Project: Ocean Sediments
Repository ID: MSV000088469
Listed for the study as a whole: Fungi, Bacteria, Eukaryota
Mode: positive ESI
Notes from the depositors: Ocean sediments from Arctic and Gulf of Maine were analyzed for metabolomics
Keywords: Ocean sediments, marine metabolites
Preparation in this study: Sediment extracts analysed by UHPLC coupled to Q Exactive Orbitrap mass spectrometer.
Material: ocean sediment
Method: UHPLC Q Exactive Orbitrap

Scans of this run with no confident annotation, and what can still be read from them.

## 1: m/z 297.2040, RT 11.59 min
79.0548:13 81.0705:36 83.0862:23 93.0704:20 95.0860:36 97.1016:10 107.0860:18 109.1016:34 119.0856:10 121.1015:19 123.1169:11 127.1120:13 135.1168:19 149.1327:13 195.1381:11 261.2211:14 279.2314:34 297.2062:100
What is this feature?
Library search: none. No confident formula. Low-mass fragments fit 127.1120 C8H15O+, 97.1016 C7H13+, 95.0860 C7H11+, 93.0704 C7H9+, 83.0862 C6H11+, 81.0705 C6H9+, 79.0548 C6H7+.

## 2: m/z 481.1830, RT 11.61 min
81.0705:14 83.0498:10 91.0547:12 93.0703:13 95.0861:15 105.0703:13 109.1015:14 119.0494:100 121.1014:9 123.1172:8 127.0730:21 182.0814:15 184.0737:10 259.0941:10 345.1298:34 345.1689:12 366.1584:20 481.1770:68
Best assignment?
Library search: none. No confident formula. Low-mass fragments fit 123.1172 C9H15+, 121.1014 C9H13+, 109.1015 C8H13+, 105.0703 C8H9+, 95.0861 C7H11+, 93.0703 C7H9+, 91.0547 C7H7+, 83.0498 C5H7O+, 81.0705 C6H9+.

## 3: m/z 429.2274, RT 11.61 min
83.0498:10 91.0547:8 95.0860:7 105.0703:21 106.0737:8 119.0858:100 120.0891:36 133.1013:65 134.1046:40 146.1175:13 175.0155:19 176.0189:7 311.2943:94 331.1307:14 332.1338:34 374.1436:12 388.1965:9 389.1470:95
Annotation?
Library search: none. No confident formula. Low-mass fragments fit 146.1175 C7H16NO2+, 133.1013 C10H13+, 119.0858 C9H11+, 105.0703 C8H9+, 95.0860 C7H11+, 91.0547 C7H7+, 83.0498 C5H7O+.

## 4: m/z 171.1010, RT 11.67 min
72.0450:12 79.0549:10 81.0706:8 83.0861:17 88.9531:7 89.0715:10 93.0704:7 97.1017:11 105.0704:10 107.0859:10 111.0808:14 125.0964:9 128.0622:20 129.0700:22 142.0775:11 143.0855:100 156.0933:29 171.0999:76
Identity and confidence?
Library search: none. No confident formula. Losses from the precursor: C2H4O2 to 111.0808, C2H2O3 to 97.1017. Low-mass fragments fit 125.0964 C8H13O+, 111.0808 C7H11O+, 107.0859 C8H11+, 105.0704 C8H9+, 97.1017 C7H13+, 93.0704 C7H9+, 83.0861 C6H11+, 79.0549 C6H7+.

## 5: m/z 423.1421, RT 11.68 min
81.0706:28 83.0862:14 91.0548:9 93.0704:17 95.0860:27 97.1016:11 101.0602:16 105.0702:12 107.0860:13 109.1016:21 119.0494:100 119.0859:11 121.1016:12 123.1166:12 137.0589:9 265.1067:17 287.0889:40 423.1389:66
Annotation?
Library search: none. Formula candidates: C22H24NaO7+ (91% of fragment height). Low-mass fragments fit 123.1166 C9H15+, 121.1016 C9H13+, 119.0859 C9H11+, 109.1016 C8H13+, 107.0860 C8H11+, 105.0702 C8H9+, 101.0602 C5H9O2+, 97.1016 C7H13+, 95.0860 C7H11+, 93.0704 C7H9+, 91.0548 C7H7+, 83.0862 C6H11+, 81.0706 C6H9+.

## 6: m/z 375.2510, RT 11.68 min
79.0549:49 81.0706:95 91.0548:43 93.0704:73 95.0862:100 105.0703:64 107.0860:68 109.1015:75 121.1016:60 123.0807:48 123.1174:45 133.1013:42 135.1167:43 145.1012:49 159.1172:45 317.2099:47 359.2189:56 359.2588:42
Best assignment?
Ion C21H36NaO4+, likely [M+Na]+ of C21H36O4; structure open. Another ion of the same compound would help confirm this. Estimated probability 0.75.
Assigned peaks: 79.0549 C6H7+; 81.0706 C6H9+; 91.0548 C7H7+; 93.0704 C7H9+; 95.0862 C7H11+; 105.0703 C8H9+; 107.0860 C8H11+; 109.1015 C8H13+; 121.1016 C9H13+; 123.0807 C8H11O+; 123.1174 C9H15+; 133.1013 C10H13+; 135.1167 C10H15+; 145.1012 C11H13+; 159.1172 C12H15+; 317.2099 C18H30NaO3+ (loss of C3H6O)

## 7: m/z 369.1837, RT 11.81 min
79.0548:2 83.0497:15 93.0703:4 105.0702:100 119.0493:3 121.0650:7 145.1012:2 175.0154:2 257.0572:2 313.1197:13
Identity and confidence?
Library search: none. Formula candidates: C19H30O5P+ (100% of fragment height). Low-mass fragments fit 121.0650 C8H9O+, 105.0702 C8H9+, 83.0497 C5H7O+.

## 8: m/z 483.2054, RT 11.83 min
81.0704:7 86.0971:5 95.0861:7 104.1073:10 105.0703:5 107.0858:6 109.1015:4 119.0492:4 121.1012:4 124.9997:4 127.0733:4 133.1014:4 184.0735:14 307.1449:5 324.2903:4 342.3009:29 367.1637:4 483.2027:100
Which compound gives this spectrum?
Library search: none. No confident formula. Low-mass fragments fit 133.1014 C10H13+, 121.1012 C9H13+, 109.1015 C8H13+, 107.0858 C8H11+, 105.0703 C8H9+, 104.1073 C5H14NO+, 95.0861 C7H11+, 86.0971 C5H12N+, 81.0704 C6H9+.

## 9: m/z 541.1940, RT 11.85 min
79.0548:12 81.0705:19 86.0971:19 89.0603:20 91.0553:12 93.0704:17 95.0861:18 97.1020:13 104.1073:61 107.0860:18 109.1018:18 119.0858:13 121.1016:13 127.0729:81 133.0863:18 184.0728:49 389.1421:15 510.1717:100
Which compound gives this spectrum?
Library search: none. No confident formula. Low-mass fragments fit 133.0863 C6H13O3+, 121.1016 C9H13+, 119.0858 C9H11+, 109.1018 C8H13+, 107.0860 C8H11+, 104.1073 C5H14NO+, 95.0861 C7H11+, 93.0704 C7H9+, 89.0603 C4H9O2+, 86.0971 C5H12N+, 81.0705 C6H9+, 79.0548 C6H7+.

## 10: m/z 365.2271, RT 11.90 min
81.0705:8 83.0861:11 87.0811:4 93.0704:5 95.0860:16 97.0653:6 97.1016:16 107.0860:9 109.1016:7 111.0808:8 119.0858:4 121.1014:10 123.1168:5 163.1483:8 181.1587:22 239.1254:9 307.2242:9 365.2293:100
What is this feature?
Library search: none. Formula candidates: C16H33N2O7+ (95% of fragment height). Low-mass fragments fit 163.1483 C12H19+, 123.1168 C9H15+, 121.1014 C9H13+, 119.0858 C9H11+, 111.0808 C7H11O+, 109.1016 C8H13+, 107.0860 C8H11+, 97.1016 C7H13+, 97.0653 C6H9O+, 95.0860 C7H11+, 93.0704 C7H9+, 87.0811 C5H11O+, 83.0861 C6H11+, 81.0705 C6H9+.

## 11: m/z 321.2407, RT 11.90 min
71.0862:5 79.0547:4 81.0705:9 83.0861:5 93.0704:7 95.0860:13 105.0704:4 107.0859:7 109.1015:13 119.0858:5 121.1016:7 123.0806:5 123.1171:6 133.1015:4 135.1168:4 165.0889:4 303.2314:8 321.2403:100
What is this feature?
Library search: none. Formula candidates: C18H34NaO3+ (94% of fragment height). Losses from the precursor: H2O to 303.2314. Low-mass fragments fit 135.1168 C10H15+, 123.1171 C9H15+, 123.0806 C8H11O+, 121.1016 C9H13+, 119.0858 C9H11+, 109.1015 C8H13+, 107.0859 C8H11+, 105.0704 C8H9+, 95.0860 C7H11+, 93.0704 C7H9+, 83.0861 C6H11+, 81.0705 C6H9+, 79.0547 C6H7+, 71.0862 C5H11+.

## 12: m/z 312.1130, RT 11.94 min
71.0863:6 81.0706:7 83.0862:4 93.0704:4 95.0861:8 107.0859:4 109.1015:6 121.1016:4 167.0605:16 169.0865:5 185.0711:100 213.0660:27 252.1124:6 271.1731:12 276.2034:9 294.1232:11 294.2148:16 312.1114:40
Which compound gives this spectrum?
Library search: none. Formula candidates: C20H14N3O+ (51% of fragment height). Low-mass fragments fit 169.0865 C9H13O3+, 109.1015 C8H13+, 95.0861 C7H11+, 81.0706 C6H9+.

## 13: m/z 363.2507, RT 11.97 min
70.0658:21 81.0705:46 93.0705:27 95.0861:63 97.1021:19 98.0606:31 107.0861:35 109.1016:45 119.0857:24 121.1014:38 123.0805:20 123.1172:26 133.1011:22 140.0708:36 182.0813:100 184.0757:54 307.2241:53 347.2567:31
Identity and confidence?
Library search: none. No confident formula. Low-mass fragments fit 140.0708 C7H10NO2+, 133.1011 C10H13+, 123.1172 C9H15+, 123.0805 C8H11O+, 121.1014 C9H13+, 119.0857 C9H11+, 109.1016 C8H13+, 107.0861 C8H11+, 98.0606 C5H8NO+, 95.0861 C7H11+, 93.0705 C7H9+, 81.0705 C6H9+.

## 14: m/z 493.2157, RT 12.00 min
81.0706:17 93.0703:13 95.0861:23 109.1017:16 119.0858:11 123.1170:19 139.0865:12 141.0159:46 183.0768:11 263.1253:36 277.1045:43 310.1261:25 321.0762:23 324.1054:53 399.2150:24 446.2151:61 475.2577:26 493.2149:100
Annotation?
Ion C22H34N2NaO9+, likely [M+Na]+ of C22H34N2O9; structure open. Estimated probability 0.77.
Assigned peaks: 81.0706 C6H9+; 93.0703 C7H9+; 95.0861 C7H11+; 109.1017 C8H13+; 119.0858 C9H11+; 123.1170 C9H15+; 139.0865 C7H11N2O+; 141.0159 C4H6NaO4+; 183.0768 C8H11N2O3+; 263.1253 C13H20NaO4+; 310.1261 C13H21NNaO6+; 324.1054 C13H19NNaO7+; 493.2149 C22H34N2NaO9+ (precursor)

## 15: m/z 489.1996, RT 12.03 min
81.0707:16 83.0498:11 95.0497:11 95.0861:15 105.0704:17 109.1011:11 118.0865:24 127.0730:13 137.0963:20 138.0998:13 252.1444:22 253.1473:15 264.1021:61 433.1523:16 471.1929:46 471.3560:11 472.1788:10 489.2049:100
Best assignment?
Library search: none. No confident formula. Low-mass fragments fit 137.0963 C9H13O+, 118.0865 C5H12NO2+, 109.1011 C8H13+, 105.0704 C8H9+, 95.0861 C7H11+, 95.0497 C6H7O+, 83.0498 C5H7O+.

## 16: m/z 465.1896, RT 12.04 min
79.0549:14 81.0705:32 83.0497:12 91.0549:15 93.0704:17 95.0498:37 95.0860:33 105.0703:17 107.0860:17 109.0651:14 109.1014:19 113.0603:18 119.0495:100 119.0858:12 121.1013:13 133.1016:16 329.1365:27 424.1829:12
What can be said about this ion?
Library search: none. Formula candidates: C27H29O7+ (90% of fragment height). Low-mass fragments fit 133.1016 C10H13+, 121.1013 C9H13+, 119.0858 C9H11+, 113.0603 C6H9O2+, 109.1014 C8H13+, 109.0651 C7H9O+, 107.0860 C8H11+, 105.0703 C8H9+, 95.0860 C7H11+, 95.0498 C6H7O+, 93.0704 C7H9+, 91.0549 C7H7+, 83.0497 C5H7O+, 81.0705 C6H9+, 79.0549 C6H7+.

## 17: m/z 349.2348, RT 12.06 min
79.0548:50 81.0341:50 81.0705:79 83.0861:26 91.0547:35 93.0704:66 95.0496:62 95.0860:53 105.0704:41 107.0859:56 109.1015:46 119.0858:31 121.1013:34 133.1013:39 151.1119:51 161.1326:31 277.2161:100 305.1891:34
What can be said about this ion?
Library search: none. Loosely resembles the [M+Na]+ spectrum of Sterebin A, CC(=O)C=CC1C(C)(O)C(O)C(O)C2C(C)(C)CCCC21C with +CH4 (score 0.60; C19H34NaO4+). Formula candidates: C19H34NaO4+ (96% of fragment height). Low-mass fragments fit 151.1119 C10H15O+, 133.1013 C10H13+, 121.1013 C9H13+, 119.0858 C9H11+, 109.1015 C8H13+, 107.0859 C8H11+, 105.0704 C8H9+, 95.0860 C7H11+, 95.0496 C6H7O+, 93.0704 C7H9+, 91.0547 C7H7+, 83.0861 C6H11+, 81.0705 C6H9+, 81.0341 C5H5O+, 79.0548 C6H7+.

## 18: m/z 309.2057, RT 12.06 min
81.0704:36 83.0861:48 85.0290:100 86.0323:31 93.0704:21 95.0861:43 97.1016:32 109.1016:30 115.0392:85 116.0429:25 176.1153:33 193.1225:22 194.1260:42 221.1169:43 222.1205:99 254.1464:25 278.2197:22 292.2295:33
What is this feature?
Ion formula probably C18H29O4+. This scan alone may not settle the call. Estimated probability 0.89.
Assigned peaks: 81.0704 C6H9+; 83.0861 C6H11+; 85.0290 C4H5O2+; 93.0704 C7H9+; 95.0861 C7H11+; 97.1016 C7H13+; 109.1016 C8H13+; 115.0392 C5H7O3+; 193.1225 C12H17O2+; 221.1169 C13H17O3+ (loss of C5H12O)

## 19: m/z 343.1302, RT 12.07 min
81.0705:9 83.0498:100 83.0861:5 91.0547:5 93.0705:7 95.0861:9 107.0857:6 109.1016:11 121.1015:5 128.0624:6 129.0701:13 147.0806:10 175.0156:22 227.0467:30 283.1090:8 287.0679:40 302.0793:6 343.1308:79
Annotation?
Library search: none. Formula candidates: C16H24O6P+ (89% of fragment height); C21H20NaO3+ (89% of fragment height). Top candidate: [M+H]+ of C16H23O6P. If C16H24O6P+: main product ions: 287.0679 C12H16O6P+, 283.1090 C14H20O4P+, 227.0467 C10H12O4P+, 175.0156 C6H8O4P+, 147.0806 C10H11O+, 129.0701 C10H9+, 121.1015 C9H13+, 109.1016 C8H13+, 107.0857 C8H11+, 95.0861 C7H11+, 93.0705 C7H9+, 91.0547 C7H7+, 83.0861 C6H11+, 83.0498 C5H7O+, 81.0705 C6H9+. Losses from the precursor: C4H8 to 287.0679.

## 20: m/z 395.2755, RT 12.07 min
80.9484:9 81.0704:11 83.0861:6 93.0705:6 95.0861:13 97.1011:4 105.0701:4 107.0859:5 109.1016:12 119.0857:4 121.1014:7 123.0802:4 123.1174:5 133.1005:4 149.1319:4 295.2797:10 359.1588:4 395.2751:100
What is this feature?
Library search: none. No confident formula. Low-mass fragments fit 123.1174 C9H15+, 121.1014 C9H13+, 119.0857 C9H11+, 109.1016 C8H13+, 107.0859 C8H11+, 105.0701 C8H9+, 97.1011 C7H13+, 95.0861 C7H11+, 93.0705 C7H9+, 83.0861 C6H11+, 81.0704 C6H9+.

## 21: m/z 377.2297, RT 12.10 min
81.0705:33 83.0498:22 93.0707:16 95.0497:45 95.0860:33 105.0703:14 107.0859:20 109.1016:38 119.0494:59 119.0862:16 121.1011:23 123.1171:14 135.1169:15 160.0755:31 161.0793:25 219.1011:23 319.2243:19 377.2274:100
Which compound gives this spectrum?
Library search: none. No confident formula. Low-mass fragments fit 160.0755 C10H10NO+, 135.1169 C10H15+, 123.1171 C9H15+, 121.1011 C9H13+, 119.0862 C9H11+, 109.1016 C8H13+, 107.0859 C8H11+, 105.0703 C8H9+, 95.0860 C7H11+, 95.0497 C6H7O+, 83.0498 C5H7O+, 81.0705 C6H9+.

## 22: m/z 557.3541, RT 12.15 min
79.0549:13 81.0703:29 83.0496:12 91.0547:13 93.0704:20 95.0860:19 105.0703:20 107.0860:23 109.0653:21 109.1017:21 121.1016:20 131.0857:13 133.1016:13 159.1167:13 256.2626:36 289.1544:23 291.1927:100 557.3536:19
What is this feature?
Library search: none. Formula candidates: C27H49N4O8+ (92% of fragment height). Low-mass fragments fit 159.1167 C12H15+, 133.1016 C10H13+, 131.0857 C10H11+, 121.1016 C9H13+, 109.1017 C8H13+, 109.0653 C7H9O+, 107.0860 C8H11+, 105.0703 C8H9+, 95.0860 C7H11+, 93.0704 C7H9+, 91.0547 C7H7+, 83.0496 C5H7O+, 81.0703 C6H9+.

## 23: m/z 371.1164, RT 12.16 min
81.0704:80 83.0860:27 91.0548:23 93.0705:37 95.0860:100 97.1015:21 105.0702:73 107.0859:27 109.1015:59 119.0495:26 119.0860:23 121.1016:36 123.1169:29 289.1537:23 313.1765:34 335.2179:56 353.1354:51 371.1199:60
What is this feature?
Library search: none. No confident formula. Low-mass fragments fit 123.1169 C9H15+, 121.1016 C9H13+, 119.0860 C9H11+, 109.1015 C8H13+, 107.0859 C8H11+, 105.0702 C8H9+, 97.1015 C7H13+, 95.0860 C7H11+, 93.0705 C7H9+, 91.0548 C7H7+, 83.0860 C6H11+, 81.0704 C6H9+.

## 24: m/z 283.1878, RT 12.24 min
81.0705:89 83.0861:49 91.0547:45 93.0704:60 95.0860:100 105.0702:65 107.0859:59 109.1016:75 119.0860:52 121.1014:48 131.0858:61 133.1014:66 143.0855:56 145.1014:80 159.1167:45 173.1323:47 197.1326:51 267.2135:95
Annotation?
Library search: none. No confident formula. Low-mass fragments fit 83.0861 C6H11+, 81.0705 C6H9+.

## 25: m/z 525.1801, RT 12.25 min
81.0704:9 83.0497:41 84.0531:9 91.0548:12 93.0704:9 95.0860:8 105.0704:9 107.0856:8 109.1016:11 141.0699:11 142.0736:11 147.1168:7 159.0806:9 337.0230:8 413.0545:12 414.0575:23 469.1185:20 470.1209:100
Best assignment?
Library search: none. No confident formula. Losses from the precursor: C4H8 to 469.1185. Low-mass fragments fit 147.1168 C11H15+, 141.0699 C11H9+, 109.1016 C8H13+, 107.0856 C8H11+, 105.0704 C8H9+, 95.0860 C7H11+, 93.0704 C7H9+, 91.0548 C7H7+, 83.0497 C5H7O+, 81.0704 C6H9+.
